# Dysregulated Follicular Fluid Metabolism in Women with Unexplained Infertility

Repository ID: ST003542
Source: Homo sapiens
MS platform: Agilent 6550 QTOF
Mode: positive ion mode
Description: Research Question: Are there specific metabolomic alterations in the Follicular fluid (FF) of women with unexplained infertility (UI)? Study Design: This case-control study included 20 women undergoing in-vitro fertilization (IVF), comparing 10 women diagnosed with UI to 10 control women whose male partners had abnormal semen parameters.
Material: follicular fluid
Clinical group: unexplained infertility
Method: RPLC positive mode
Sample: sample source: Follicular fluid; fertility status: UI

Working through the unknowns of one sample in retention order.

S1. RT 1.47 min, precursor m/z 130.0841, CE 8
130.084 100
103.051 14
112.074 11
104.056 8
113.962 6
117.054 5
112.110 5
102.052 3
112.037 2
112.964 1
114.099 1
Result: Losses from the precursor: H2O to 112.074. The spectrum may be mixed.

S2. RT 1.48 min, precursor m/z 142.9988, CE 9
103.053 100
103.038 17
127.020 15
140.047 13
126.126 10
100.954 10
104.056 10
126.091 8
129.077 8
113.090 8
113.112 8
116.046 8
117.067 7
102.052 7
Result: Not annotated.

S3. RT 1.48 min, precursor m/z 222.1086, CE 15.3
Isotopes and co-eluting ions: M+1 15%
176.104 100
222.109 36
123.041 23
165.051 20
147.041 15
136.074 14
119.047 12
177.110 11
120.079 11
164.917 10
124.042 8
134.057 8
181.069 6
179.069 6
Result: Losses from the precursor: CH2O2 to 176.104.

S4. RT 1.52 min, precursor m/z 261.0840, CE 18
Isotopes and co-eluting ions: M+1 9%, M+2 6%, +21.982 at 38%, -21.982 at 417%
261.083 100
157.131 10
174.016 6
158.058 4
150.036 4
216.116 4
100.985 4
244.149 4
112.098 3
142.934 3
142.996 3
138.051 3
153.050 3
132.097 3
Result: Unassigned.

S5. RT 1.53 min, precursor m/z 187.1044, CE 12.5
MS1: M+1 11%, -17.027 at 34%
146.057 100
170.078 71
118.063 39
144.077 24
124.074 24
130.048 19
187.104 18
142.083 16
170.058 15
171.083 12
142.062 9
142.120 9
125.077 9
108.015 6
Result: Losses from the precursor: NH3 to 170.078, CH3NO to 142.083.

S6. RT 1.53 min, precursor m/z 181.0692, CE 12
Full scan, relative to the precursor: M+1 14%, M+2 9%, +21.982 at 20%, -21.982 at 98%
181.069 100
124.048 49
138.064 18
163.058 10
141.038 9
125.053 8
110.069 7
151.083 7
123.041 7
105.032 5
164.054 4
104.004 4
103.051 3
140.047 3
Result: Losses from the precursor: H2O to 163.058, HNCO to 138.064.

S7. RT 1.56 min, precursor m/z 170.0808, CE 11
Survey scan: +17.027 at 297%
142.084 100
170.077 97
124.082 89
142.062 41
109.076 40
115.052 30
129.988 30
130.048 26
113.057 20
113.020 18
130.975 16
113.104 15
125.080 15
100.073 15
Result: Unknown.

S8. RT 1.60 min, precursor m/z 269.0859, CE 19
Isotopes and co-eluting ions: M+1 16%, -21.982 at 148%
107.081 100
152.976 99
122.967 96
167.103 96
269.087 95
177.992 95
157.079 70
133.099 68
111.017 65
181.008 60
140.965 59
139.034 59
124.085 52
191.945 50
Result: Tentative composition C13H14N2NaO3+. A better scan would help confirm this. Much of the strong signal is not assigned to this ion.

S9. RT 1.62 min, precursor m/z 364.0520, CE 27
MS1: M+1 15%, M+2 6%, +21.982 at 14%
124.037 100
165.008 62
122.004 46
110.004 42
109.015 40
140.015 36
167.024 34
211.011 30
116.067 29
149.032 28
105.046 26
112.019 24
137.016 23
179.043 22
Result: No annotation.

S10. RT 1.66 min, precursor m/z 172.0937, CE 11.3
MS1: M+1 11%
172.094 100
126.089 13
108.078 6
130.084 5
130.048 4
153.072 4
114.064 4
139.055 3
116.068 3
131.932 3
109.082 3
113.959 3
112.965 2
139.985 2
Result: Losses from the precursor: C2H2O to 130.084, C3H6 to 130.048, CH2O2 to 126.089, CH2O2 + H2O to 108.078.

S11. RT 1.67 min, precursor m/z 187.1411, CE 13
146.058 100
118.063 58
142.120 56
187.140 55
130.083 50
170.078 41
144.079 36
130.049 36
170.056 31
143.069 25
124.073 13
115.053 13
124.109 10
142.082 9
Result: Losses from the precursor: CH3NO to 142.120. The spectrum may be mixed.

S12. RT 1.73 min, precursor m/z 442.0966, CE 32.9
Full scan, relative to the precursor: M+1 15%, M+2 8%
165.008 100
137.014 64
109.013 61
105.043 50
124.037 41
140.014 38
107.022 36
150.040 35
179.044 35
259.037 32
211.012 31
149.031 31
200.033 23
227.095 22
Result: Low-mass fragments fit 105.043 C6H5N2+.

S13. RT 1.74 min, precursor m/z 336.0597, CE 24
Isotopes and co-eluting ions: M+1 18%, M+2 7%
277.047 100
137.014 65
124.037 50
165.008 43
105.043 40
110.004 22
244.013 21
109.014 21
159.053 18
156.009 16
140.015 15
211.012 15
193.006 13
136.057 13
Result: Tentative composition C15H12F2N3O2S+. This ion alone may not settle the call. Confidence 0.58.
Fragment ions: m/z 105.043 C6H5N2+; m/z 124.037 C6H6NO2+; m/z 159.053 C9H7N2O+; m/z 211.012 C9H5F2N2S+; m/z 244.013 C14H6F2S+•

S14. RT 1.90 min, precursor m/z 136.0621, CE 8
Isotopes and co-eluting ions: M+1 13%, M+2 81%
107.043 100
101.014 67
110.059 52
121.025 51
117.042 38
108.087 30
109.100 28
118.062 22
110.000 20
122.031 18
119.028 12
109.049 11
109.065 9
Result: Not annotated.

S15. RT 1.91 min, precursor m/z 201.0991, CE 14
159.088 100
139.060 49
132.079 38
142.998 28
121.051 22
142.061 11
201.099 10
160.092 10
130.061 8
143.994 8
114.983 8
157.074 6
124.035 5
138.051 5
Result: Losses from the precursor: C2H2O to 159.088. Low-mass fragments fit 157.074 C10H9N2+. The spectrum may be mixed.

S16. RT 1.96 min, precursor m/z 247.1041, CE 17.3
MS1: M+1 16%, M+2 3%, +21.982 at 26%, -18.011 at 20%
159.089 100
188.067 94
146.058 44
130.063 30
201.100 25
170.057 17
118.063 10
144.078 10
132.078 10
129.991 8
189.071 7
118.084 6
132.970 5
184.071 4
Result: Losses from the precursor: CH2O2 to 201.100, C5H7NO3 to 118.063.

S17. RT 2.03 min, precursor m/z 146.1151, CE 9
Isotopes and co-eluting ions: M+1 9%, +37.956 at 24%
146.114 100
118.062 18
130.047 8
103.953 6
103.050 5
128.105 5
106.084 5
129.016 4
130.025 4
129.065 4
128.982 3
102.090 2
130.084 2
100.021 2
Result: Losses from the precursor: H2O to 128.105.

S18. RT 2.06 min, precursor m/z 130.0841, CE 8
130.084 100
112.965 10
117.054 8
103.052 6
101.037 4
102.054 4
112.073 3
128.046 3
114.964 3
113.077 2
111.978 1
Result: Losses from the precursor: H2O to 112.073, C2H4 to 102.054. Low-mass fragments fit 102.054 C4H8NO2+. The spectrum may be mixed.

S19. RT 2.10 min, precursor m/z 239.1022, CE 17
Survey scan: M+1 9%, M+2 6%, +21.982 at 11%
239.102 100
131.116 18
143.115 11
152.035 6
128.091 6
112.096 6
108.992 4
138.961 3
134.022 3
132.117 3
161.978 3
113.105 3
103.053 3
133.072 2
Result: Low-mass fragments fit 103.053 C8H7+.

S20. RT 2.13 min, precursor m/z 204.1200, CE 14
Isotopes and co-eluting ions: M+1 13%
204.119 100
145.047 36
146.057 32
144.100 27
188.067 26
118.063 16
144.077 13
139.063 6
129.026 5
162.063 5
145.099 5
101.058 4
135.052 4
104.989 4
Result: Losses from the precursor: C3H9N to 145.047.

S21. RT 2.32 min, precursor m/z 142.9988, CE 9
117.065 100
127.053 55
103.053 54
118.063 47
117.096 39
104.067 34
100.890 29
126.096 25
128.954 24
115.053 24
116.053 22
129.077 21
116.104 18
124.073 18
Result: No confident match or formula.

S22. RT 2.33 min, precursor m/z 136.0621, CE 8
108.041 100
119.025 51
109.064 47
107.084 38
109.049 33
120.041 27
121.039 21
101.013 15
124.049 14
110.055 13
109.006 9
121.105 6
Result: Unassigned. The spectrum may be mixed.

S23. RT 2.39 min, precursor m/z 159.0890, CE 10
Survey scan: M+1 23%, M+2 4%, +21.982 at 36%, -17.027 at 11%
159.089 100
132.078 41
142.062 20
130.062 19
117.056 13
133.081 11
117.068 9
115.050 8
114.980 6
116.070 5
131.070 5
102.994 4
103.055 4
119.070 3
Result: Losses from the precursor: NH3 to 142.062, HCN to 132.078. Low-mass fragments fit 117.068 C9H9+, 116.070 C5H10NO2+.

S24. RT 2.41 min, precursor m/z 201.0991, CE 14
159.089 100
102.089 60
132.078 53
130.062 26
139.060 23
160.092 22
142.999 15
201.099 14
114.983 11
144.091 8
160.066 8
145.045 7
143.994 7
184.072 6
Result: Losses from the precursor: C2H2O to 159.089.

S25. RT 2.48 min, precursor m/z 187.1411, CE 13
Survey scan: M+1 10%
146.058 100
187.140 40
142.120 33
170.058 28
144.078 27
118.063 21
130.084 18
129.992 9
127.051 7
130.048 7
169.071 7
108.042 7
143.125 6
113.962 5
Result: Losses from the precursor: CH3NO to 142.120.

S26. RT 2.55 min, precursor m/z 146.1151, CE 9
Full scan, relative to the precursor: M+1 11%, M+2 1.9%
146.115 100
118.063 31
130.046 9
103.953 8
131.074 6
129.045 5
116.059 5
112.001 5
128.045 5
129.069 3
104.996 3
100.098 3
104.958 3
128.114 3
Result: No confident match or formula.

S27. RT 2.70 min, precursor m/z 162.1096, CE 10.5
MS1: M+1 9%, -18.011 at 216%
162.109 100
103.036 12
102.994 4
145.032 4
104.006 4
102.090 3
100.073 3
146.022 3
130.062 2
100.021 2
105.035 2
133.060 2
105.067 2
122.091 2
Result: Losses from the precursor: C3H9N to 103.036, C2H4O2 to 102.090.

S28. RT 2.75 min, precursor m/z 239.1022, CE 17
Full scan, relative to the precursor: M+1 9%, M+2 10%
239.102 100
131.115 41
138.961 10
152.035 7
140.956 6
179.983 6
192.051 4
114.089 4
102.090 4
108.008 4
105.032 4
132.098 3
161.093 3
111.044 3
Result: Low-mass fragments fit 111.044 C6H7O2+.

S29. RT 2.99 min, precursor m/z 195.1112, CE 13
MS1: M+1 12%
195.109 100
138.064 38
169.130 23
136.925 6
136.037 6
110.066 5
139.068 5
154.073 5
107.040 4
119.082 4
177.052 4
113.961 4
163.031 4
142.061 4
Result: Losses from the precursor: C3H9N to 136.037.
